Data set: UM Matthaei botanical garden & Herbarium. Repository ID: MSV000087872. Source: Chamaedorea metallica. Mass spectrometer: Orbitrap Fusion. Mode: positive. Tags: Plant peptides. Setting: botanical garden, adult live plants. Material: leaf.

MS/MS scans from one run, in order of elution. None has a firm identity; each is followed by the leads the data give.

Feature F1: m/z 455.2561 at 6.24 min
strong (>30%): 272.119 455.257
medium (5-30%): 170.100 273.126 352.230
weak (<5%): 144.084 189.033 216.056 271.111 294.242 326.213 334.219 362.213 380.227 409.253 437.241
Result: Candidate ion formulas, none certain: C23H39N2O5S+ 0.20.

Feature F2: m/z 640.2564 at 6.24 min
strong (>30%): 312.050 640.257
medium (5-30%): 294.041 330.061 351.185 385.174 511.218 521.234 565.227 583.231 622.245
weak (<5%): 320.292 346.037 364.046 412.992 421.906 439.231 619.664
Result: Candidate ion formulas, none certain: C25H42N3O16+ 0.58; C32H43NNaO9S+ 0.15. The first would be C25H41N3O16 as [M+H]+. If C25H42N3O16+: fragments: 622.245 C25H40N3O15+, 565.227 C23H37N2O14+, 521.234 C22H37N2O12+, 364.046 C7H14N3O14+, 330.061 C16H12NO7+, 312.050 C16H10NO6+. Neutral losses: H2O to 622.245, C2H5NO2 to 565.227.

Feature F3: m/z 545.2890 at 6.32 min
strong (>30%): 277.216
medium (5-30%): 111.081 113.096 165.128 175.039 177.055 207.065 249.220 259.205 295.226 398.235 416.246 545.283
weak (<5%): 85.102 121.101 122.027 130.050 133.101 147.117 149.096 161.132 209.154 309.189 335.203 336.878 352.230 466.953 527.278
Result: Candidate ion formulas, none certain: C26H45N2O8S+ 0.27. Neutral losses: C5H7NO3 to 416.246. By mass alone: 113.096 C7H13O+.

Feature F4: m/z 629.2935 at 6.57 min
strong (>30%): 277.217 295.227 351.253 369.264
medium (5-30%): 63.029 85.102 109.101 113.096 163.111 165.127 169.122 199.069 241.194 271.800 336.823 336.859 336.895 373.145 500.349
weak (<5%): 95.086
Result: Best ion formula, uncertain: C32H46NaO11+. Another ion of the same compound would help confirm this. (p = 0.76).
Fragment ions: 85.102 C6H13+ | 95.086 C7H11+ | 109.101 C8H13+ | 113.096 C7H13O+ | 165.127 C11H17O+ | 169.122 C10H17O2+ | 277.217 C18H29O2+ | 295.227 C18H31O3+

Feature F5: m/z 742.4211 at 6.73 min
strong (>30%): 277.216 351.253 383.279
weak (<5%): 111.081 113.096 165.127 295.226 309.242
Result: Candidate ion formulas, none certain: C34H64NO16+ 0.58. The first would be C34H60O16 as [M+NH4]+. If C34H64NO16+: assigned ions: 383.279 C22H39O5+, 351.253 C21H35O4+, 309.242 C19H33O3+, 295.226 C18H31O3+, 277.216 C18H29O2+.

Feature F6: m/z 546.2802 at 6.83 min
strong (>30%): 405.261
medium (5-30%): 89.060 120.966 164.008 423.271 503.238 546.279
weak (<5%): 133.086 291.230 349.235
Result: Likely formula C24H46NO9P ([M+Na]+, ion C24H46NNaO9P+). Likely class: Glycerophospholipids. Another ion of the same compound would help confirm this. (p = 0.75).
Fragment ions: 89.060 C4H9O2+ | 133.086 C6H13O3+ | 164.008 C2H8NNaO4P+ | 405.261 C22H38NaO5+ | 423.271 C22H40NaO6+ | 503.238 C22H41NaO9P+ loss of C2H5N | 546.279 C24H46NNaO9P+ (precursor)

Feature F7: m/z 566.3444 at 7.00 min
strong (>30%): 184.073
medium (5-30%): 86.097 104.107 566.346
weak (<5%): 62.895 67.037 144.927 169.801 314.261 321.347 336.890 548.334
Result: Tentatively the lipid PC 19:1;O (C27H52NO9P, [M+H]+). (p = 0.84).
Fragment ions: 86.097 C5H12N+ | 104.107 C5H14NO+ | 184.073 C5H15NO4P+ | 548.334 C27H51NO8P+ loss of H2O | 566.346 C27H53NO9P+ (precursor)

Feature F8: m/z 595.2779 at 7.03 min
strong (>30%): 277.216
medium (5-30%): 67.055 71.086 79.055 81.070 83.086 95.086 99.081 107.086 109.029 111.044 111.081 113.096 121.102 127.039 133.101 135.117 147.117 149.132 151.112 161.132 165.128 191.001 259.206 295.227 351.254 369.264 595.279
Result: Candidate ion formulas, none certain: C27H47O12S+ 0.72; C30H43O12+ 0.08. The first would be C27H46O12S as [M+H]+. If C27H47O12S+: peaks explained: 351.254 C21H35O4+, 295.227 C18H31O3+, 277.216 C18H29O2+, 259.206 C18H27O+, 191.001 C6H7O5S+, 165.128 C11H17O+, 161.132 C12H17+, 151.112 C10H15O+, 149.132 C11H17+, 147.117 C11H15+, 135.117 C10H15+, 133.101 C10H13+, 121.102 C9H13+, 113.096 C7H13O+, 111.081 C7H11O+, 111.044 C6H7O2+, 109.029 C6H5O2+, 107.086 C8H11+, 99.081 C6H11O+, 95.086 C7H11+, 83.086 C6H11+, 81.070 C6H9+, 79.055 C6H7+, 71.086 C5H11+, 67.055 C5H7+.

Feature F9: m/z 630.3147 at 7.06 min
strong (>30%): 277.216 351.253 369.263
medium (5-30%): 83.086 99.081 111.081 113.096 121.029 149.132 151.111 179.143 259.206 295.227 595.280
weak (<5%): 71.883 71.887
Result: Neutral losses: H2O + NH3 to 595.280. By mass alone: 113.096 C7H13O+, 111.081 C7H11O+, 99.081 C6H11O+, 83.086 C6H11+.

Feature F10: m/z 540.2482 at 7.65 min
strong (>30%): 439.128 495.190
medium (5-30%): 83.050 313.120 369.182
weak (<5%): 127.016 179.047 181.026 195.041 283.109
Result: Candidate ion formulas, none certain: C28H40NNaO6P+ 0.09. Neutral losses: C2H7N to 495.190. By mass alone: 83.050 C5H7O+.

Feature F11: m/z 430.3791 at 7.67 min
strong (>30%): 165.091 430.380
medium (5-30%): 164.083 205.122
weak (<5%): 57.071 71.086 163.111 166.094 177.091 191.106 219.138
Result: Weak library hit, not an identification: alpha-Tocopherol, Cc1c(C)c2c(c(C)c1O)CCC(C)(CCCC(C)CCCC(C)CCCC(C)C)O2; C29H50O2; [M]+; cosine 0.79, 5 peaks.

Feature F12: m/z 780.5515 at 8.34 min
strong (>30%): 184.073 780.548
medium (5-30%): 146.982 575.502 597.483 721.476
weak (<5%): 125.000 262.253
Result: Best ion formula, uncertain: C42H80NNaO8P+. Likely class: Glycerophospholipids. (p = 0.62).
Fragment ions: 146.982 C2H5NaO4P+ | 721.476 C39H71NaO8P+ loss of C3H9N | 780.548 C42H80NNaO8P+ (precursor)
